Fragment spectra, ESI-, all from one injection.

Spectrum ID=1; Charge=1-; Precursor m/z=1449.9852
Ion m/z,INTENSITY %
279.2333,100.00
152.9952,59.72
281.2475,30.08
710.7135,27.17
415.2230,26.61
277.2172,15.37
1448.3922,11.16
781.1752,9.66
C81H143O17P2-; most likely C81H144O17P2 as [M-H]-. No structure assigned. Elutes at 868 s.

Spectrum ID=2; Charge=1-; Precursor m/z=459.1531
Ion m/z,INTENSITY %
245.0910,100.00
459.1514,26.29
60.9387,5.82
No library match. Candidate ion formulas, none certain: C21H23N4O8- 0.30. Elutes at 871 s.

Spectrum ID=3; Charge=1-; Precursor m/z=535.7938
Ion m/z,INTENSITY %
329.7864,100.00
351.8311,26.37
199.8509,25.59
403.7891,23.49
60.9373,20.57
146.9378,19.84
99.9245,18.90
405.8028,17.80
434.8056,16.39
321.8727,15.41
Reads as inorganic or metal-containing ion. (p = 0.80). Elutes at 874 s.

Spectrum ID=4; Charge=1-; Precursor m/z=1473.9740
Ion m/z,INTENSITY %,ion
279.2319,100.00,C16H32NaO2-
152.9955,95.61,
709.3138,56.40,
281.2462,43.58,
709.1901,34.62,
255.2310,31.96,
132.9701,29.96,C3H2O4P-
173.8303,23.71,
Best ion formula, uncertain: C81H144NaO17P2-. Another ion of the same compound would help confirm this. (p = 0.69). Elutes at 877 s.

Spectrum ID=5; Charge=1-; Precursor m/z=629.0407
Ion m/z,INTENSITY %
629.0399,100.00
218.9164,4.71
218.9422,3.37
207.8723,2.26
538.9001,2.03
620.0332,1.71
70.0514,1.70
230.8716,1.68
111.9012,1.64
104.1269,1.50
Reads as inorganic or metal-containing ion. (p = 0.65). Elutes at 880 s.

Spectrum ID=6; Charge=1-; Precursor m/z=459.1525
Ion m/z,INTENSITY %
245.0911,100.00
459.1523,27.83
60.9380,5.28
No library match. Candidate ion formulas, none certain: C21H23N4O8- 0.18. Elutes at 882 s.

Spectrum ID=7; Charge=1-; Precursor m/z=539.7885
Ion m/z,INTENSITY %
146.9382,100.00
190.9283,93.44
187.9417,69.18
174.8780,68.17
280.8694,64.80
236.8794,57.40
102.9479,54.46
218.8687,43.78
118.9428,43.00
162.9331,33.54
Reads as inorganic or metal-containing ion. (p = 0.80). Elutes at 885 s.

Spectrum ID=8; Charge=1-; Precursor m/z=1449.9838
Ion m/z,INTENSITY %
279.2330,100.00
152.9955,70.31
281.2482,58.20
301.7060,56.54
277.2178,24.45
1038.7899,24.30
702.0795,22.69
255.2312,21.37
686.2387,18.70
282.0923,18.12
C81H143O17P2-; most likely C81H144O17P2 as [M-H]-. No structure assigned. Elutes at 894 s.

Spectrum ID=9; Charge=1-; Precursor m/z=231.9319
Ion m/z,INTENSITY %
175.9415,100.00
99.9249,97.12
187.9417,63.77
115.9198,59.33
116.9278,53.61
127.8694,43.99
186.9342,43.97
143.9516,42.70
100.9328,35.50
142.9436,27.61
Reads as inorganic or metal-containing ion. (p = 0.80). Elutes at 895 s.

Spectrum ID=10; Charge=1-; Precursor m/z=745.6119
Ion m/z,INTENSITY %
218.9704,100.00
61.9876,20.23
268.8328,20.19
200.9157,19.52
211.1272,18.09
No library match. Candidate ion formulas, none certain: C43H86O7P- 0.52. Elutes at 897 s.

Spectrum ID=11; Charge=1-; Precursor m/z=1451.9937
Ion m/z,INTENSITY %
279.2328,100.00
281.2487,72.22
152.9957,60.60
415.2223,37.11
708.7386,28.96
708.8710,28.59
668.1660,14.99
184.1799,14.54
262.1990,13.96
Best ion formula, uncertain: C81H145O17P2-. Elutes at 901 s.

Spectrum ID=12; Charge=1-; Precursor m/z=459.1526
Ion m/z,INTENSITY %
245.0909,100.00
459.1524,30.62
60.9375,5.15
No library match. Candidate ion formulas, none certain: C21H23N4O8- 0.24. Elutes at 903 s.

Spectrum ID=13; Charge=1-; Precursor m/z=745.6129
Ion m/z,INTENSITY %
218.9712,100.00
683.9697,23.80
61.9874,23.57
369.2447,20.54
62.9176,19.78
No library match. Candidate ion formulas, none certain: C43H86O7P- 0.65. Elutes at 907 s.

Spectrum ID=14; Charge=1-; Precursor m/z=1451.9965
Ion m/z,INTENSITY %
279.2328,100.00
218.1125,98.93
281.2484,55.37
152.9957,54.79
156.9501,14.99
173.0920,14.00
Best ion formula, uncertain: C81H145O17P2-. Elutes at 912 s.

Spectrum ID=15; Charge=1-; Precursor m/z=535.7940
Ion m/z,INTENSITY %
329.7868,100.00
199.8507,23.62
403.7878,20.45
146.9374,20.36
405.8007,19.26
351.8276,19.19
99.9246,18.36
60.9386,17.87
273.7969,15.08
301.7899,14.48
Reads as inorganic or metal-containing ion. (p = 0.80). Elutes at 917 s.

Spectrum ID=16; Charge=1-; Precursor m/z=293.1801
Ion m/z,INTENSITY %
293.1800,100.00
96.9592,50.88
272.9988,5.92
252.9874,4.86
C14H29O4S-; most likely C14H30O4S as [M-H]-. No structure assigned. Elutes at 922 s.

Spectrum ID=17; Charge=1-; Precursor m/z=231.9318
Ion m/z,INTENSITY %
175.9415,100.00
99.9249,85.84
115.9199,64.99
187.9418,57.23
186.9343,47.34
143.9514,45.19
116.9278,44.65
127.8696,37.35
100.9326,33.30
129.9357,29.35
Reads as inorganic or metal-containing ion. (p = 0.80). Elutes at 928 s.

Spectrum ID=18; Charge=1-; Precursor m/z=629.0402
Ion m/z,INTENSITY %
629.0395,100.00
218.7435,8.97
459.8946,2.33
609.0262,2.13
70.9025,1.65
Reads as inorganic or metal-containing ion. (p = 0.65). Elutes at 935 s.

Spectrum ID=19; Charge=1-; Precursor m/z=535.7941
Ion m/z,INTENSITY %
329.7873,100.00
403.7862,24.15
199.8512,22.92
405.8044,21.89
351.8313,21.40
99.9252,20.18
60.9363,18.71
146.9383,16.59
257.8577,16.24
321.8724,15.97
Reads as inorganic or metal-containing ion. (p = 0.80). Elutes at 939 s.

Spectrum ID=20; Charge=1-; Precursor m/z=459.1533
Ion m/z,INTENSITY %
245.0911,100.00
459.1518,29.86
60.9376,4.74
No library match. Candidate ion formulas, none certain: C21H23N4O8- 0.25. Elutes at 947 s.

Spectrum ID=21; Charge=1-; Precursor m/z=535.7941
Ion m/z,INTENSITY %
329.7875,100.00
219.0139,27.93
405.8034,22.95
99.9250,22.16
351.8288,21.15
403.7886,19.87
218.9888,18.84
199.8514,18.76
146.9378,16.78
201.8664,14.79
Reads as inorganic or metal-containing ion. (p = 0.80). Elutes at 950 s.

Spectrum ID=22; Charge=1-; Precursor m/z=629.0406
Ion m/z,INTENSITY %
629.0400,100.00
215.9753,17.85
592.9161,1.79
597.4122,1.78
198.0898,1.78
Reads as inorganic or metal-containing ion. (p = 0.65). Elutes at 957 s.

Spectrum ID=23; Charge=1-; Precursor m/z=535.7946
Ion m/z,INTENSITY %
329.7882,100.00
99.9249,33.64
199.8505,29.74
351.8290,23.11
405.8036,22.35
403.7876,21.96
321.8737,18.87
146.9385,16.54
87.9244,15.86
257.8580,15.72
Reads as inorganic or metal-containing ion. (p = 0.80). Elutes at 961 s.

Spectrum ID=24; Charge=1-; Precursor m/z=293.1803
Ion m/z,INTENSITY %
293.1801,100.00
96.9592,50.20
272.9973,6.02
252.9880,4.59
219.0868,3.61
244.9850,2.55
C14H29O4S-; most likely C14H30O4S as [M-H]-. No structure assigned. Elutes at 967 s.

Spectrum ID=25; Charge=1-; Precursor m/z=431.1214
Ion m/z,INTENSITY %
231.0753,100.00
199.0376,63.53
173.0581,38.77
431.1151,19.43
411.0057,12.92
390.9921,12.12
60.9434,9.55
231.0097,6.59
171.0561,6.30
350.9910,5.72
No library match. Candidate ion formulas, none certain: C19H19N4O8- 0.46. Elutes at 970 s.

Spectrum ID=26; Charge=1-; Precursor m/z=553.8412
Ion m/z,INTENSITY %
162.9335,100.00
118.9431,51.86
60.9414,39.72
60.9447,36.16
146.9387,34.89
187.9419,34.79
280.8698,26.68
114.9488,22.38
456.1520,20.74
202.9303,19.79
Reads as inorganic or metal-containing ion. (p = 0.80). Elutes at 973 s.

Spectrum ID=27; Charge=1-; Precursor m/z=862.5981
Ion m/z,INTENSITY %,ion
219.0889,100.00,C9H15O6-
213.0150,31.05,
614.1858,26.88,
501.6602,23.05,
Best ion formula, uncertain: C49H85NO9P-. (p = 0.73) The spectrum may be mixed. Elutes at 975 s.

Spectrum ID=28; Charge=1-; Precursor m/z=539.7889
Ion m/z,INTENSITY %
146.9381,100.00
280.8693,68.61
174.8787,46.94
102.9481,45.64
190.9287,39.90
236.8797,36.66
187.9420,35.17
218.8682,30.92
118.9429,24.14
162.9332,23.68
Reads as inorganic or metal-containing ion. (p = 0.80). Elutes at 978 s.

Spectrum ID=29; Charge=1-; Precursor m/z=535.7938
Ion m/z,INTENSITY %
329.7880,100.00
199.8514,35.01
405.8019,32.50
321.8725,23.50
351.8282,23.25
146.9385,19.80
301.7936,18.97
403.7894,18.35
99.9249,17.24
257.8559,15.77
Reads as inorganic or metal-containing ion. (p = 0.80). Elutes at 984 s.

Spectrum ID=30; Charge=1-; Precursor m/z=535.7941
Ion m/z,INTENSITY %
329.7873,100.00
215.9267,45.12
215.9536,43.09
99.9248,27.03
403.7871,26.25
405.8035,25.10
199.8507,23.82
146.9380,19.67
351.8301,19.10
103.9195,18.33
Reads as inorganic or metal-containing ion. (p = 0.80). Elutes at 995 s.

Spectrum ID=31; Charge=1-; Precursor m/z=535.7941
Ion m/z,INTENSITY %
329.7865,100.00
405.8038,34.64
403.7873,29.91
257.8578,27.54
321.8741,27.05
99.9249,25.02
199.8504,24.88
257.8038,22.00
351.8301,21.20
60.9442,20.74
Reads as inorganic or metal-containing ion. (p = 0.80). Elutes at 1018 s.

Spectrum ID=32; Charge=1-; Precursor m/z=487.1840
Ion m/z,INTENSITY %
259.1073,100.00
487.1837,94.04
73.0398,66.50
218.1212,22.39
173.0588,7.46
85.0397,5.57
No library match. No formula scored well. Elutes at 1033 s.

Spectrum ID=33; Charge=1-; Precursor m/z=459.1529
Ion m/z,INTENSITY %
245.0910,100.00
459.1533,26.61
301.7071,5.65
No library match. Candidate ion formulas, none certain: C21H23N4O8- 0.32. Elutes at 1039 s.

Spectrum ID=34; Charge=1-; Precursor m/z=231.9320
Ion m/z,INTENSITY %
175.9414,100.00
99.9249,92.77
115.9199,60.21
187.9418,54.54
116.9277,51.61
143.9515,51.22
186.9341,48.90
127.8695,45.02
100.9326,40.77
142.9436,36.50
Reads as inorganic or metal-containing ion. (p = 0.80). Elutes at 1042 s.

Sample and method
Source: Danio rerio
Mass spectrometer: Thermo Q Exactive HF-X Orbitrap
Time: 4 weeks
Genotype: tango2 mutant
Material: muscle
Method: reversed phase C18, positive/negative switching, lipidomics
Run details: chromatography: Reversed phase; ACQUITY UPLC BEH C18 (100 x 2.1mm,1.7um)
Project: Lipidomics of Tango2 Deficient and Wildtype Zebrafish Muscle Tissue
